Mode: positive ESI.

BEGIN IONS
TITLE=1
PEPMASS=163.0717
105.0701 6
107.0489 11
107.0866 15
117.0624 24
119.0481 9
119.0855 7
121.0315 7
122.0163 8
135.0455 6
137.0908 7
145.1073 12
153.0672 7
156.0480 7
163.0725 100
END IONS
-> Unknown. tR 274 s.

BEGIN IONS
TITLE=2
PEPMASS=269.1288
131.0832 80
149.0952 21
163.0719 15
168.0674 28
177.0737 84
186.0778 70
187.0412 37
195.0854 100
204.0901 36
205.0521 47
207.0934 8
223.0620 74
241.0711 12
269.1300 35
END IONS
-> Low-mass fragments fit 149.0952 C10H13O+. tR 248 s.

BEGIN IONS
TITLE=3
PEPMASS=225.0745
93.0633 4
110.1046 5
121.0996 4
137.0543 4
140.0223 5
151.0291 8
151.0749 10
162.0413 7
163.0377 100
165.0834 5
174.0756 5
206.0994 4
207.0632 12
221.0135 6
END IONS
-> Candidate ion formulas, none certain: C11H13O5+, score 0.83. If right, neutral C11H12O5, [M+H]+. Assuming C11H13O5+: fragments: 207.0632 C11H11O4+, 163.0377 C9H7O3+, 151.0749 C9H11O2+. Losses from the precursor: H2O to 207.0632. tR 273 s.

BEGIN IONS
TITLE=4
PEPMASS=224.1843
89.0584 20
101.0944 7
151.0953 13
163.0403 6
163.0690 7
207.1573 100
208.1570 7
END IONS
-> Losses from the precursor: NH3 to 207.1573. tR 252 s.

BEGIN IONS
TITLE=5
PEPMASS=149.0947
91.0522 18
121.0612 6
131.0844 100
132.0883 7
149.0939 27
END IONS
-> C10H13O+; most likely C10H12O as [M+H]+. No structure assigned. Confidence 0.85. tR 237 s.
Peaks:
149.0939 = C10H13O+ precursor
131.0844 = C10H11+ (loss of H2O)

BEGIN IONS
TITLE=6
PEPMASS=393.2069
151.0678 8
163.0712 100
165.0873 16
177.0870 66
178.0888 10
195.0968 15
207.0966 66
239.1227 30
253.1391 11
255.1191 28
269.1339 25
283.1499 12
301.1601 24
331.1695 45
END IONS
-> Tentatively COCOCN(CO)c1nc(N(CO)COC)nc(N(COC)COC)n1 or a related isomer (C14H28N6O7, [M+H]+). Confidence 0.51. tR 260 s.
Peaks:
331.1695 = C12H23N6O5+ (loss of C2H6O2)
301.1601 = C11H21N6O4+ (loss of C3H8O3)
283.1499 = C11H19N6O3+ (loss of C3H10O4)
255.1191 = C11H17N3O4+•
239.1227 = C8H19N2O6+ (loss of C6H10N4O)
177.0870 = C7H9N6+
165.0873 = C6H9N6+
Chance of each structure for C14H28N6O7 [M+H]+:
COCOCN(CO)c1nc(N(CO)COC)nc(N(COC)COC)n1 (35%)
none of these (65%)

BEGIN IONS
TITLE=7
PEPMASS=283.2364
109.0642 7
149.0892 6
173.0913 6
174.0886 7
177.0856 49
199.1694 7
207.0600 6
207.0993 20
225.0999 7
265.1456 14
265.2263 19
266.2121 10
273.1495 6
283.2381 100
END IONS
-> Low-mass fragments fit 109.0642 C7H9O+. tR 266 s.

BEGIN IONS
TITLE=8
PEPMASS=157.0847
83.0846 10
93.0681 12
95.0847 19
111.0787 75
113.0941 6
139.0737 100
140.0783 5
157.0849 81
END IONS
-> Losses from the precursor: H2O to 139.0737, CH2O2 to 111.0787, CH2O2 + H2O to 93.0681. Low-mass fragments fit 95.0847 C7H11+, 83.0846 C6H11+. tR 238 s.

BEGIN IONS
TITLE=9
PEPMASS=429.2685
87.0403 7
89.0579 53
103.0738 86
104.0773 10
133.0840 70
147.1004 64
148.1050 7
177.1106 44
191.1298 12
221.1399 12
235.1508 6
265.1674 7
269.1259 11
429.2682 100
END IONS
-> Ion formula C19H41O10+; adduct and structure open. A better scan would help confirm this. Confidence 0.95. tR 236 s.
Peaks:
429.2682 = C19H41O10+ precursor
177.1106 = C8H17O4+
147.1004 = C7H15O3+
133.0840 = C6H13O3+
103.0738 = C5H11O2+

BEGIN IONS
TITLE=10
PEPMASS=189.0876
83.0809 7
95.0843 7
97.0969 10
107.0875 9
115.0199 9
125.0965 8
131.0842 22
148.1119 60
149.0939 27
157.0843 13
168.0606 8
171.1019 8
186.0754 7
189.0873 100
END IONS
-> Tentative composition C10H14NaO2+. A better scan would help confirm this. tR 250 s.

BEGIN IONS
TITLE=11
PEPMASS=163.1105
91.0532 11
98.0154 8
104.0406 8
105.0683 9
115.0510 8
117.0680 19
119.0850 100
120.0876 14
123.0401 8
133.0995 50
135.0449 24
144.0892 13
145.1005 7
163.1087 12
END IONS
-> Losses from the precursor: CH2O to 133.0995, C2H6O to 117.0680. Low-mass fragments fit 145.1005 C11H13+, 119.0850 C9H11+, 91.0532 C7H7+. tR 264 s.

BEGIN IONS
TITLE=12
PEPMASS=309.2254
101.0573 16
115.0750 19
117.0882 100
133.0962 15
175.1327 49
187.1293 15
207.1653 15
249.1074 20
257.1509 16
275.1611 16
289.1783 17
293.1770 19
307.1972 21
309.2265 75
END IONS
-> Low-mass fragments fit 133.0962 C5H13N2O2+. tR 263 s.

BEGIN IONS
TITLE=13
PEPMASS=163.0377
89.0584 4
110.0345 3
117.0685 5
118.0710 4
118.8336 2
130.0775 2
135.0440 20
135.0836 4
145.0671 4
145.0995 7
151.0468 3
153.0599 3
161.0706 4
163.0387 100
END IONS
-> Low-mass fragments fit 89.0584 C4H9O2+. Often a marker: 89.0584 (polyethylene glycol unit); isomers are possible. tR 271 s.

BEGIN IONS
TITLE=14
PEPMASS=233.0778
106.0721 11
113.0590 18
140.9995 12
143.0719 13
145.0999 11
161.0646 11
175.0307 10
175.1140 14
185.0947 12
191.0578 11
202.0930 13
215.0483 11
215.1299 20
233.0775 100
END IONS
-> Tentative composition C11H14NaO4+. This ion alone may not settle the call. tR 263 s.

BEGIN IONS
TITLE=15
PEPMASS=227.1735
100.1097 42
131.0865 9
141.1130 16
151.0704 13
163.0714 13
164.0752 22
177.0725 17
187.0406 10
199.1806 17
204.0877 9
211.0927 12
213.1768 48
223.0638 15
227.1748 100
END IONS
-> No confident match or formula. tR 241 s.

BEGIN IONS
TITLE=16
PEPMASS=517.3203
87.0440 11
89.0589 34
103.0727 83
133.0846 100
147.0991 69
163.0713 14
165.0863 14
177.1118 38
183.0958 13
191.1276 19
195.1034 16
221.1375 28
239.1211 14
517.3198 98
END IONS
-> Ion formula C23H49O12+; adduct and structure open. A better scan would help confirm this. tR 254 s.

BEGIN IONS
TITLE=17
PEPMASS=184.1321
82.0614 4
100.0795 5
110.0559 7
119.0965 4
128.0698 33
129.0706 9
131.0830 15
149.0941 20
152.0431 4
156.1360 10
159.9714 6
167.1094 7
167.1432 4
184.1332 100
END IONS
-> Losses from the precursor: CO to 156.1360, H2O + NH3 to 149.0941, C4H8 to 128.0698. Low-mass fragments fit 128.0698 C6H10NO2+. tR 245 s.

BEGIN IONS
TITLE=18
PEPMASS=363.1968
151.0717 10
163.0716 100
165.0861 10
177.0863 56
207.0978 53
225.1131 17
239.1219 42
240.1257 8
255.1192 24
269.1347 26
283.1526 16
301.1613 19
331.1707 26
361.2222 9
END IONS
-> Tentatively COCN(CO)c1nc(N(CO)COC)nc(N(COC)COC)n1 or a related isomer (C13H26N6O6, [M+H]+). Class: Organonitrogen compounds. Confidence 0.52. tR 239 s.
Peaks:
331.1707 = C12H23N6O5+ (loss of CH4O)
269.1347 = C10H17N6O3+ (loss of C3H10O3)
255.1192 = C11H17N3O4+•
239.1219 = C8H19N2O6+ (loss of C5H8N4)
207.0978 = C10H13N3O2+•
165.0861 = C5H13N2O4+ (loss of C8H14N4O2)
163.0716 = C6H7N6+
Chance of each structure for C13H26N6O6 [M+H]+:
COCN(CO)c1nc(N(CO)COC)nc(N(COC)COC)n1 (44%)
COCN(COC)c1nc(N(CO)CO)nc(N(COC)COC)n1 (8%)
COCN(CO)c1nc(N(COC)COC)nc(N(CO)C(C)O)n1 (4%)
none of these (44%)

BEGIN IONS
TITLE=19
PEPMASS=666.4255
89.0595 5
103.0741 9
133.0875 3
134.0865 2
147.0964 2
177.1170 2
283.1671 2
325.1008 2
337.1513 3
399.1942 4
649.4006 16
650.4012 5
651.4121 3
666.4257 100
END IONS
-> Tentative composition C29H64NO15+. A better scan would help confirm this. tR 273 s.

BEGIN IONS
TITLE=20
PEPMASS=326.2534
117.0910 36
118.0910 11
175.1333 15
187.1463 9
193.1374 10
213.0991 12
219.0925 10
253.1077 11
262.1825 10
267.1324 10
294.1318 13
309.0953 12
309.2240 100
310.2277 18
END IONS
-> Unassigned. tR 269 s.

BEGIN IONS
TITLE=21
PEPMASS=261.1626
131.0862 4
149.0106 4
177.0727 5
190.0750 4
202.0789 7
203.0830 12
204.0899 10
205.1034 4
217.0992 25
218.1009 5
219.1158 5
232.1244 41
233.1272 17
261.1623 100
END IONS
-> Tentative composition C20H21+. tR 251 s.

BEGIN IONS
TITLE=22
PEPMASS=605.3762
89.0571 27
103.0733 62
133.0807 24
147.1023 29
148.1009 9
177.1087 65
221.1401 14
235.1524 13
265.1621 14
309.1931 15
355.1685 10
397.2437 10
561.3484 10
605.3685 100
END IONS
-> Tentative composition C27H57O14+. This ion alone may not settle the call. tR 267 s.

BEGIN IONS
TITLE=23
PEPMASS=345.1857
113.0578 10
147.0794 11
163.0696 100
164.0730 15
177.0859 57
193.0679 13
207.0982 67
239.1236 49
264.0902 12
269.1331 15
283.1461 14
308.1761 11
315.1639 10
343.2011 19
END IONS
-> No confident match or formula. tR 255 s.

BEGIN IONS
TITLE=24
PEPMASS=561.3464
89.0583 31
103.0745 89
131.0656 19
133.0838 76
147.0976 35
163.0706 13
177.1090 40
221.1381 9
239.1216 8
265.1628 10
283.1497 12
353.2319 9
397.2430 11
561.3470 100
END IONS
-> Ion formula C25H53O13+; adduct and structure open. A better scan would help confirm this. tR 261 s.

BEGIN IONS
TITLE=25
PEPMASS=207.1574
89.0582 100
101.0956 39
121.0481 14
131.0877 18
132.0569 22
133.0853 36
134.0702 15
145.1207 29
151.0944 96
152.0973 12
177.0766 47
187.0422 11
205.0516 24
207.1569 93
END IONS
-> Losses from the precursor: C4H8 to 151.0944. Low-mass fragments fit 134.0702 C7H8N3+, 133.0853 C6H13O3+, 101.0956 C6H13O+. Often a marker: 133.0853 (polyethylene glycol unit); isomers are possible. tR 251 s.

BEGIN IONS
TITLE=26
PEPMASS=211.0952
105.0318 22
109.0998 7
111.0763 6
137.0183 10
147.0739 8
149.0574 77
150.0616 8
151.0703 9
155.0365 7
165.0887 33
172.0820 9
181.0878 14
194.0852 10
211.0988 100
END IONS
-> Losses from the precursor: CH2O2 to 165.0887. Low-mass fragments fit 109.0998 C8H13+. tR 260 s.

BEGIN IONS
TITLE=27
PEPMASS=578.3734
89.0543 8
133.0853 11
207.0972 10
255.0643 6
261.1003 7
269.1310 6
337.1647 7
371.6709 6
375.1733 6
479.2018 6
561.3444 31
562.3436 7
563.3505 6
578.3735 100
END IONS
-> Ion formula C25H56NO13+; adduct and structure open. A better scan would help confirm this. tR 257 s.

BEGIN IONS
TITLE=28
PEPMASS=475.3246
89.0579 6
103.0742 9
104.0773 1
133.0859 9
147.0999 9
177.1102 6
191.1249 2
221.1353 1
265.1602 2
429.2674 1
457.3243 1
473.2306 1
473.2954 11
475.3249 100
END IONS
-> Tentative composition C24H44N4NaO4+. This ion alone may not settle the call. Confidence 0.83. tR 244 s.
Peaks:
475.3249 = C24H44N4NaO4+ precursor
221.1353 = C9H18N4NaO+
191.1249 = C8H16N4Na+
147.0999 = C7H15O3+
103.0742 = C5H11O2+

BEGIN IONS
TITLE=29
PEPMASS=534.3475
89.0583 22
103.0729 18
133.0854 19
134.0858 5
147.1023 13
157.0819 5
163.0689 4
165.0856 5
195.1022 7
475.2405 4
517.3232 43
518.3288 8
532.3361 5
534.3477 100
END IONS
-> Tentative composition C23H52NO12+. tR 255 s.

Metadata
Organism listed for the study: Sediment community
Acquired on: maXis
This injection: extract: ethyl acetate; method: maXis; material: sediment extract
Title: Standards and Controls Relating to Belizean Sediment Metabolome Analysis
